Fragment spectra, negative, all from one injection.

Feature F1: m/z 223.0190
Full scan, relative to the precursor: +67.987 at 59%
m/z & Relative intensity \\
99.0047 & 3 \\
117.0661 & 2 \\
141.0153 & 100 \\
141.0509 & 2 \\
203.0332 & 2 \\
Tentative formulas, best first: C5H7N2O8- (62% of fragment height). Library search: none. tR 7.9 min. Collision energy 30.

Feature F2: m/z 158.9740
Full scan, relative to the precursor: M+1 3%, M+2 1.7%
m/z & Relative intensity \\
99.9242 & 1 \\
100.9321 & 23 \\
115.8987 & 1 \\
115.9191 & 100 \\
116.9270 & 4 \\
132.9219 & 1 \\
Likely inorganic or metal-containing ion. Confidence 0.80. tR 7.9 min. Collision energy 30.

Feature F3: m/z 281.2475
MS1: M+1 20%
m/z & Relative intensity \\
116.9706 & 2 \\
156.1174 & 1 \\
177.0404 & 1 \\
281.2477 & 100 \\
Tentative composition C18H33O2-. tR 7.9 min. Collision energy 30.

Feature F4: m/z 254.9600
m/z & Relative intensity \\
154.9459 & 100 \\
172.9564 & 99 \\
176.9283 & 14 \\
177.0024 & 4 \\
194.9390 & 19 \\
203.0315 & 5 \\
Likely inorganic or metal-containing ion. Confidence 0.80. The spectrum may be mixed. tR 7.9 min. Collision energy 30.

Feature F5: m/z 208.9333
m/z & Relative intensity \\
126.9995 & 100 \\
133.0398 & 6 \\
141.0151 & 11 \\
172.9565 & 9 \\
Probably not a sample metabolite as such: magnesium adduct ion, MgC3H2O7Cl-. Confidence 0.50. tR 7.9 min. Collision energy 30.

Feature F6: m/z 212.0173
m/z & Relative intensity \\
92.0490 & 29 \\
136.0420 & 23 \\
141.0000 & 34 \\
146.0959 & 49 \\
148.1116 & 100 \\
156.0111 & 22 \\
Formula: undetermined. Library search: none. The spectrum may be mixed. tR 7.9 min. Collision energy 30.

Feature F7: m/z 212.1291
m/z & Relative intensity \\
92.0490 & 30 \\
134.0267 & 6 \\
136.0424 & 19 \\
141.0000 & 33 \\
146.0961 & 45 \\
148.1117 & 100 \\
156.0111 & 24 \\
Formula: undetermined. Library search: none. The spectrum may be mixed. tR 7.9 min. Collision energy 30.

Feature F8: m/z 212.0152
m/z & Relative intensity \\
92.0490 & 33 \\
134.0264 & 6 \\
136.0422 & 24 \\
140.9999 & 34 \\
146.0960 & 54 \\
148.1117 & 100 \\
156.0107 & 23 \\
Formula: undetermined. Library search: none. The spectrum may be mixed. tR 7.9 min. Collision energy 30.

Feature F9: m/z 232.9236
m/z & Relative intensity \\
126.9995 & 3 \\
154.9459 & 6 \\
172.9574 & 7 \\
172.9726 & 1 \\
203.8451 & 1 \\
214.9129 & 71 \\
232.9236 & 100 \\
Likely inorganic or metal-containing ion. Confidence 0.80. tR 7.9 min. Collision energy 30.

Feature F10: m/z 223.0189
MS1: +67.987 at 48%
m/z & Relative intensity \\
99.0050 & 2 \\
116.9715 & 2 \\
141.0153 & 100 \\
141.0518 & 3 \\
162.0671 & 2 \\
Tentative formulas, best first: C5H7N2O8- (63% of fragment height). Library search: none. tR 7.9 min. Collision energy 30.

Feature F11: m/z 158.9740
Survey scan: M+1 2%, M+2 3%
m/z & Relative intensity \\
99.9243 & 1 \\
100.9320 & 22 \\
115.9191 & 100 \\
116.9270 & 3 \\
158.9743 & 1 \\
Likely inorganic or metal-containing ion. Confidence 0.80. tR 7.9 min. Collision energy 30.

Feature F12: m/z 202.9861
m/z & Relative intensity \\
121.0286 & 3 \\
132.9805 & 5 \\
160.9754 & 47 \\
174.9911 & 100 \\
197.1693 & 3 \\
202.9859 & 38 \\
Precursor loses CO to 174.9911, C2H2O to 160.9754. Tentative formulas, best first: C6H4ClN2O4- (84% of fragment height). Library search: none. tR 7.9 min. Collision energy 30.

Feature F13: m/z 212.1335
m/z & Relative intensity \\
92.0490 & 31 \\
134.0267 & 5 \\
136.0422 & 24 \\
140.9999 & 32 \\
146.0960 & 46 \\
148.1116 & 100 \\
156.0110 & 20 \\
Formula: undetermined. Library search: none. The spectrum may be mixed. tR 7.9 min. Collision energy 30.

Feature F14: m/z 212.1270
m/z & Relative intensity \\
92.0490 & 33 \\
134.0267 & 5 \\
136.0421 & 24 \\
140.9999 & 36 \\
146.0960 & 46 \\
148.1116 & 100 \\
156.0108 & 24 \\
Precursor loses CH2O2 + H2O to 148.1116. Formula: undetermined. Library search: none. The spectrum may be mixed. tR 7.9 min. Collision energy 30.

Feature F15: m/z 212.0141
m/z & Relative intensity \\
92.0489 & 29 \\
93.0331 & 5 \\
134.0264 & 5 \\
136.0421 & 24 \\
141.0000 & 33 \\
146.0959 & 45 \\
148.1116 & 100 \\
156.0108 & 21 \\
Formula: undetermined. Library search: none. The spectrum may be mixed. tR 8.0 min. Collision energy 30.

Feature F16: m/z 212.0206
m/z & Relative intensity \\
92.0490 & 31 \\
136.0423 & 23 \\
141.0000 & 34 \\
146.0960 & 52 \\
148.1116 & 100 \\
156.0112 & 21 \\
Formula: undetermined. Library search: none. The spectrum may be mixed. tR 8.0 min. Collision energy 30.

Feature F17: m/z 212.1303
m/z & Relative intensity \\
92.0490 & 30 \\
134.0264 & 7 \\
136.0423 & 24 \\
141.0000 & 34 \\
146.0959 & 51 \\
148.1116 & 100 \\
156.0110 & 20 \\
Formula: undetermined. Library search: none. The spectrum may be mixed. tR 8.0 min. Collision energy 30.

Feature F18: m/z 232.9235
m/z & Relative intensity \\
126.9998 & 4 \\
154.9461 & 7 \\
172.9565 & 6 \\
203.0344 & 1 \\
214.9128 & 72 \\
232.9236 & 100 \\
Likely inorganic or metal-containing ion. Confidence 0.80. tR 8.0 min. Collision energy 30.

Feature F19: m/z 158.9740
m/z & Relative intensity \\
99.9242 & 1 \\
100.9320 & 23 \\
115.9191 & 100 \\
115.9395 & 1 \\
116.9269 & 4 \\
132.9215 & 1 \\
Likely inorganic or metal-containing ion. Confidence 0.80. tR 8.0 min. Collision energy 30.

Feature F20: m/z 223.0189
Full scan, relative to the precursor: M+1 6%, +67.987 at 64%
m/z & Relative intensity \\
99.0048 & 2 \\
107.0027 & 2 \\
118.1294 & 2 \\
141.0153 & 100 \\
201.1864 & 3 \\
Tentative formulas, best first: C5H7N2O8- (62% of fragment height). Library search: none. tR 8.0 min. Collision energy 30.

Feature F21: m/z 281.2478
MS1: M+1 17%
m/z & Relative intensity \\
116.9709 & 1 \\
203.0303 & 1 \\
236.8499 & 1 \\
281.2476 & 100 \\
Composition C18H33O2-; not identified further. tR 8.0 min. Collision energy 30.

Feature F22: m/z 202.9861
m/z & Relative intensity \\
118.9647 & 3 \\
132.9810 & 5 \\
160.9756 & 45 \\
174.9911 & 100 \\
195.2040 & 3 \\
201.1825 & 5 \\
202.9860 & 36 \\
Precursor loses CO to 174.9911, C2H2O to 160.9756. Tentative formulas, best first: C6H4ClN2O4- (84% of fragment height). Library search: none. tR 8.0 min. Collision energy 30.

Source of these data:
Mass spectrometer: Thermo Q Exactive Plus Orbitrap
Sample metadata: run type: pooled QC; method: CSH, negative mode; material: Jejunum
Title: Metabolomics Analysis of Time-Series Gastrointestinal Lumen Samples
